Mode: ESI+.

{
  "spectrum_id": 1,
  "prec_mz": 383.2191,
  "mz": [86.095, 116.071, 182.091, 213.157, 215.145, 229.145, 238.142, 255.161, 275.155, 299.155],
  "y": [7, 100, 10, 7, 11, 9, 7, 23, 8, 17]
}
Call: Low-mass fragments fit 116.071 C5H10NO2+, 86.095 C5H12N+. No confident formula. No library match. Elutes at 204 s.

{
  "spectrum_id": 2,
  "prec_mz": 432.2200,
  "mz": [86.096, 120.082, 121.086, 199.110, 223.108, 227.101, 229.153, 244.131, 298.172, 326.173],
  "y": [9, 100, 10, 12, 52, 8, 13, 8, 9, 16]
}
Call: Low-mass fragments fit 86.096 C5H12N+. No confident formula. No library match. Elutes at 205 s.

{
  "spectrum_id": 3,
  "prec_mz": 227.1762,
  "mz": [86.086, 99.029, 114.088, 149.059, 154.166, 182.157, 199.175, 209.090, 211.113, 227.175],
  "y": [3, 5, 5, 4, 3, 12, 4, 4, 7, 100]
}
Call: Ion formula C12H23N2O2+; adduct and structure open. This scan alone may not settle the call. Elutes at 205 s.

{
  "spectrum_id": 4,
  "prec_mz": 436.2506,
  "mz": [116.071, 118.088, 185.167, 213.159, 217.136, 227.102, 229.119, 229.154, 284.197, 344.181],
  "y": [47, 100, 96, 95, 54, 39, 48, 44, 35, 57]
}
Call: Low-mass fragments fit 118.088 C5H12NO2+, 116.071 C5H10NO2+. No confident formula. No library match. Elutes at 206 s.

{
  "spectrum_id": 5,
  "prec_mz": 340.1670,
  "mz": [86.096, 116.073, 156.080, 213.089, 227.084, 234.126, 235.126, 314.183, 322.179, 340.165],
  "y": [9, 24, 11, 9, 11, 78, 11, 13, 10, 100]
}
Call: Low-mass fragments fit 86.096 C5H12N+. No confident formula. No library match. Elutes at 207 s.

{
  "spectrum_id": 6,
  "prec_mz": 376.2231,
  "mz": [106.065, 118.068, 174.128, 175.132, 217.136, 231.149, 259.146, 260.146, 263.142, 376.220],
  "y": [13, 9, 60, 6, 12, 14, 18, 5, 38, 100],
  "annotation": ["C7H8N+", "", "C12H16N+", "", "", "C14H19N2O+ loss of C6H11NO3", "C15H19N2O2+ loss of C5H11NO2", "C19H18N+ loss of CH12N2O4", "C19H19O+ loss of CH11N3O3", "precursor"]
}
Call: Best ion formula, uncertain: C20H30N3O4+. Likely class: Carboxylic acids and derivatives. Elutes at 218 s.

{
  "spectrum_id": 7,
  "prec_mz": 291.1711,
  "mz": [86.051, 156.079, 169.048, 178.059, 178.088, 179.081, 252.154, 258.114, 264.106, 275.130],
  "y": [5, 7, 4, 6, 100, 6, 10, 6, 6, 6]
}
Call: Best ion formula, uncertain: C16H23N2O3+. This scan alone may not settle the call. Much of the strong signal is not assigned to this ion. Elutes at 221 s.

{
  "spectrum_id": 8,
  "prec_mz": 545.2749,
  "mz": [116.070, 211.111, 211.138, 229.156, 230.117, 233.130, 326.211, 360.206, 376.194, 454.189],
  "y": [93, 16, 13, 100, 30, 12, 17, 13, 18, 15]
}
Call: Low-mass fragments fit 116.070 C5H10NO2+. No confident formula. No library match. Elutes at 221 s.

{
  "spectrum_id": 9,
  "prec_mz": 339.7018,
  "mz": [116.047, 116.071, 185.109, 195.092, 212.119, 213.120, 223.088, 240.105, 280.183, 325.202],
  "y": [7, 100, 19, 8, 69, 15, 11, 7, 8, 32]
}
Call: Low-mass fragments fit 116.071 C5H10NO2+. No confident formula. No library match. Elutes at 223 s.

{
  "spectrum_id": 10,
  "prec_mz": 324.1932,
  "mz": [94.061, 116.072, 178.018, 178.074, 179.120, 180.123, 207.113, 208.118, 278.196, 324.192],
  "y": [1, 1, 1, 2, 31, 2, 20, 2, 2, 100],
  "annotation": ["", "", "", "", "C10H15N2O+ loss of C6H11NO3", "", "C11H15N2O2+ loss of C5H11NO2", "", "", "precursor"]
}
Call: Ion C16H26N3O4+, likely [M+H]+ of C16H25N3O4; structure open. Likely class: Carboxylic acids and derivatives. Elutes at 224 s.

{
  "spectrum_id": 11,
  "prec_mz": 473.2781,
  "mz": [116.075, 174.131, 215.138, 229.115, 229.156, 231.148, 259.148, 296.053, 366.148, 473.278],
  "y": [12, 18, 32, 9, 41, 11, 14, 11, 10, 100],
  "annotation": ["", "", "C10H19N2O3+", "C10H17N2O4+", "C11H21N2O3+", "C14H19N2O+", "C20H19+", "", "", "precursor"]
}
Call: Best ion formula, uncertain: C25H37N4O5+. This scan alone may not settle the call. Elutes at 225 s.

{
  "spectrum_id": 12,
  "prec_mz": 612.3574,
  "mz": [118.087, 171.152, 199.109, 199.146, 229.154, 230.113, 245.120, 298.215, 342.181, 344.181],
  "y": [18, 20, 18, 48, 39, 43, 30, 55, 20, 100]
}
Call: Low-mass fragments fit 118.087 C5H12NO2+. No confident formula. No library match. Elutes at 226 s.

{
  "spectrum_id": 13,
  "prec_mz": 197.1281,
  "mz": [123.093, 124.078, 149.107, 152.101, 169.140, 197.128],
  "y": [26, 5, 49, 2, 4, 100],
  "annotation": ["C7H11N2+ loss of C3H6O2", "", "C9H13N2+ loss of CH4O2", "", "", "precursor"]
}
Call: Ion C10H17N2O2+, likely [M+H]+ of C10H16N2O2; structure open. Elutes at 227 s.
Ranked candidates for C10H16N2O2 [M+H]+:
Cc1cnc(C)c(CC(C)(O)CO)n1 (in silico) 7%
CON=C(C)C1CC=C(C=NO)CC1 3%
none of these 90%

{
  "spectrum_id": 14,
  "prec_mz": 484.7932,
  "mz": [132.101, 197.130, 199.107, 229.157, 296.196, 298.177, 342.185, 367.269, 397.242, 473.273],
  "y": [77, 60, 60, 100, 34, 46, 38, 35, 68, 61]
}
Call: No confident formula. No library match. Elutes at 230 s.

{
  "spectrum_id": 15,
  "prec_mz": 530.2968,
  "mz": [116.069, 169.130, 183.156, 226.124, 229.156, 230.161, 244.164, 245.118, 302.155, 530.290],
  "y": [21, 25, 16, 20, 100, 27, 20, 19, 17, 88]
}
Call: Low-mass fragments fit 116.069 C5H10NO2+. No confident formula. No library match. Elutes at 230 s.

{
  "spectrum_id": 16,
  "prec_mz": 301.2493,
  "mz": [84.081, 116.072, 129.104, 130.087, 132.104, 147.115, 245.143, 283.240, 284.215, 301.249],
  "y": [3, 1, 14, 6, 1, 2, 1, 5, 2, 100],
  "annotation": ["C5H10N+", "C5H10NO2+ loss of C11H23NO", "", "C6H12NO2+ loss of C10H21NO", "", "C11H15+ loss of C5H18N2O3", "", "C16H31N2O2+ loss of H2O", "", "precursor"]
}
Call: Best ion formula, uncertain: C16H33N2O3+. Likely class: Carboxylic acids and derivatives. Elutes at 231 s.

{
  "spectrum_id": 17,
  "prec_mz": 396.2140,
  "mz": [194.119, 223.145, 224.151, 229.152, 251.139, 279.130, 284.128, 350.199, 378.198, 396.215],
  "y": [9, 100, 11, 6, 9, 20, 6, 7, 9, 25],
  "annotation": ["C11H16NO2+", "C12H19N2O2+ loss of C7H11NO4", "", "C11H21N2O3+ loss of C8H9NO3", "C13H19N2O3+ loss of C6H11NO3", "C14H19N2O4+ loss of C5H11NO2", "C17H18NO3+ loss of C2H12N2O3", "", "C19H28N3O5+ loss of H2O", "precursor"]
}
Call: Ion C19H30N3O6+, likely [M+H]+ of C19H29N3O6; structure open. This scan alone may not settle the call. Elutes at 231 s.

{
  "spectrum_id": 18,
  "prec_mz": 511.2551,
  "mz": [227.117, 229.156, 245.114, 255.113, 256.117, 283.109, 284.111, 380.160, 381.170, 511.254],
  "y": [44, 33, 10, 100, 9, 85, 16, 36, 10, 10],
  "annotation": ["C14H15N2O+", "C11H21N2O3+", "", "C15H15N2O2+", "", "C16H15N2O3+", "", "", "", "precursor"]
}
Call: Best ion formula, uncertain: C27H35N4O6+. Elutes at 234 s.

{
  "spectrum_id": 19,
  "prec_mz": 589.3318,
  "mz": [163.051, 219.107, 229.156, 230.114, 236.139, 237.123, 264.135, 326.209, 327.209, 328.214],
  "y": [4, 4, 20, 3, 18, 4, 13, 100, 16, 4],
  "annotation": ["", "", "", "", "C12H18N3O2+", "C12H17N2O3+", "", "", "", ""]
}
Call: Ion C29H45N6O7+, likely [M+H]+ of C29H44N6O7; structure open. Elutes at 234 s.

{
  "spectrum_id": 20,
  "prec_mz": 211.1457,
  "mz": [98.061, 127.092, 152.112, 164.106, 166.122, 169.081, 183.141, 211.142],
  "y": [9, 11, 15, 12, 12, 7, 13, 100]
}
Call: Ion formula C11H19N2O2+; adduct and structure open. This scan alone may not settle the call. Elutes at 237 s.

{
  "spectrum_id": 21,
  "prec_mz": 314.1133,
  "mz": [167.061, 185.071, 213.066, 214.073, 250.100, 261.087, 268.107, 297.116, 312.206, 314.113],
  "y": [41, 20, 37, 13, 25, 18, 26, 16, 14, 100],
  "annotation": ["C11H7N2+ loss of C5H9NO4", "C11H9N2O+ loss of C5H7NO3", "C12H9N2O2+ loss of C4H7NO2", "", "", "C13H13N2O4+ loss of C3H3N", "C15H14N3O2+ loss of CH2O2", "", "", "precursor"]
}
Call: Best ion formula, uncertain: C16H16N3O4+. Elutes at 240 s.

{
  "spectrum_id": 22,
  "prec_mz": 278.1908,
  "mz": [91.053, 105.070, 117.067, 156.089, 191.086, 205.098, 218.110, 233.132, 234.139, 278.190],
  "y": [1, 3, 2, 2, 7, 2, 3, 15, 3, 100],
  "annotation": ["C7H7+ loss of C13H17N", "C8H9+ loss of C12H15N", "", "", "C15H11+ loss of C5H13N", "", "", "C18H17+ loss of C2H7N", "", "precursor"]
}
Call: Ion formula C20H24N+; adduct and structure open. This scan alone may not settle the call. Elutes at 246 s.

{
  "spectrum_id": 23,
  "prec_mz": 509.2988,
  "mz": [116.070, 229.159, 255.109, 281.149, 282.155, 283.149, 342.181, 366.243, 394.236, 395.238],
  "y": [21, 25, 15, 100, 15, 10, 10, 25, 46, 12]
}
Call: Low-mass fragments fit 116.070 C5H10NO2+. Tentative formulas, best first: C30H41N2O5+ (89% of fragment height). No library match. Elutes at 246 s.

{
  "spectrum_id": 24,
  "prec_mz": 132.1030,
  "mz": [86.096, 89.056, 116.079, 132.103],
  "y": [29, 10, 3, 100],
  "annotation": ["C5H12N+ loss of CH2O2", "", "", "precursor"]
}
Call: Best ion formula, uncertain: C6H14NO2+. Elutes at 251 s.
Ranked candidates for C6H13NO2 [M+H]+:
Isoleucine, CCC(C)C(N)C(=O)O 21%
none of these 79%

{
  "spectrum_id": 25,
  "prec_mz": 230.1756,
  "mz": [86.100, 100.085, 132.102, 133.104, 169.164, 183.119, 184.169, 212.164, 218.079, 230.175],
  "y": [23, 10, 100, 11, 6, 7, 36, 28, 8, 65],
  "annotation": ["", "", "C6H14NO2+ loss of C6H10O", "", "", "", "C11H22NO+ loss of CH2O2", "C12H22NO2+ loss of H2O", "", "precursor"]
}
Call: Ion C12H24NO3+, likely [M+H]+ of C12H23NO3; structure open. Likely class: Carboxylic acids and derivatives. This scan alone may not settle the call. Elutes at 251 s.

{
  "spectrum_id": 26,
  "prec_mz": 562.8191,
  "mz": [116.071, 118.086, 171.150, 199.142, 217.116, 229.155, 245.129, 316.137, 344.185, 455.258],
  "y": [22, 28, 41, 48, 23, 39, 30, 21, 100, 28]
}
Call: Low-mass fragments fit 118.086 C5H12NO2+, 116.071 C5H10NO2+. No confident formula. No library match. Elutes at 252 s.

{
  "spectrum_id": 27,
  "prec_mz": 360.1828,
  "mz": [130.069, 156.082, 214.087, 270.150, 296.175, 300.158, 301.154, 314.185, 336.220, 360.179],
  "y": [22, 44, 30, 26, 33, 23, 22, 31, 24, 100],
  "annotation": ["", "C11H10N+", "C13H12NO2+ loss of C7H14O3", "C17H20NO2+ loss of C3H6O3", "", "C18H22NO3+ loss of C2H4O2", "", "", "", "precursor"]
}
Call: Ion C20H26NO5+, likely [M+H]+ of C20H25NO5; structure open. This scan alone may not settle the call. Elutes at 253 s.

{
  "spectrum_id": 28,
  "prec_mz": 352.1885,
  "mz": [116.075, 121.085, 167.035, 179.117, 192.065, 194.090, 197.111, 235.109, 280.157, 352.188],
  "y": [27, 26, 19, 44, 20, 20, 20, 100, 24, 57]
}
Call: Ion formula C20H27NNaO3+; adduct and structure open. Another ion of the same compound would help confirm this. Elutes at 253 s.

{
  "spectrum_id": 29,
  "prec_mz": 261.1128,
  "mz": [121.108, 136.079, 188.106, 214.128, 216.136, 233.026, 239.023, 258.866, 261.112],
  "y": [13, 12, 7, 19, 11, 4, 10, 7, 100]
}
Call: Best ion formula, uncertain: C15H17O4+. This scan alone may not settle the call. Elutes at 253 s.

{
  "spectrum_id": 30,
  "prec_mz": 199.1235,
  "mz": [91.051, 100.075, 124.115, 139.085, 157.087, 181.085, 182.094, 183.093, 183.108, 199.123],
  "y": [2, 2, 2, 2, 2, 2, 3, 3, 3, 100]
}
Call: Best ion formula, uncertain: C13H15N2+. This scan alone may not settle the call. Elutes at 254 s.

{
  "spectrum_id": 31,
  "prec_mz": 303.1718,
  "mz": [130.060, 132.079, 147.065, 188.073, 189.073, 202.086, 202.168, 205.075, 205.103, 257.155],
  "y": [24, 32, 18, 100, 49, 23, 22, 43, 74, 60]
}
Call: Ion formula C17H23N2O3+; adduct and structure open. This scan alone may not settle the call. Elutes at 254 s.

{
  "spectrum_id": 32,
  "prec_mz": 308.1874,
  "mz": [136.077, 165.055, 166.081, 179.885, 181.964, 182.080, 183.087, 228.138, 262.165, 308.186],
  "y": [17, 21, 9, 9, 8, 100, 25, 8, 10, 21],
  "annotation": ["", "C9H9O3+ loss of C8H17NO", "", "", "", "C9H12NO3+ loss of C8H14O", "", "C15H18NO+ loss of C2H8O3", "", "precursor"]
}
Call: Ion C17H26NO4+, likely [M+H]+ of C17H25NO4; structure open. Elutes at 256 s.
Ranked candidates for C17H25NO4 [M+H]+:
Tyr-C8:0, CCCCCCCC(=O)NC(Cc1ccc(O)cc1)C(=O)O 18%
none of these 82%

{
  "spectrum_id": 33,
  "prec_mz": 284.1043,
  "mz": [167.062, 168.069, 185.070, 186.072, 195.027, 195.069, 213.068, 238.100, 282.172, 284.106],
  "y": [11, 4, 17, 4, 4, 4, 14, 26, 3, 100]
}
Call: Best ion formula, uncertain: C15H14N3O3+. This scan alone may not settle the call. Elutes at 257 s.

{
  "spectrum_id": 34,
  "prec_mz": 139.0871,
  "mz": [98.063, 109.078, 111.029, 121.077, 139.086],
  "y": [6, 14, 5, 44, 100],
  "annotation": ["", "", "", "C7H9N2+ loss of H2O", "precursor"]
}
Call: Best ion formula, uncertain: C7H11N2O+. Elutes at 257 s.
Ranked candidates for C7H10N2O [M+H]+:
2-methyl-3,5,7,7a-tetrahydrofuro[3,4-d]pyrimidine, CC1=NC2COCC2=CN1 37%
none of these 63%

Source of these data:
Organism: Staphylococcus saprophyticus
MS platform: maXis
Run details: medium: Tryptic Soy Broth; setting: healthy human skin isolate; material: bacterial culture supernatant extract; extract: methanol
Study: Staphylococcus healthy skin isolates
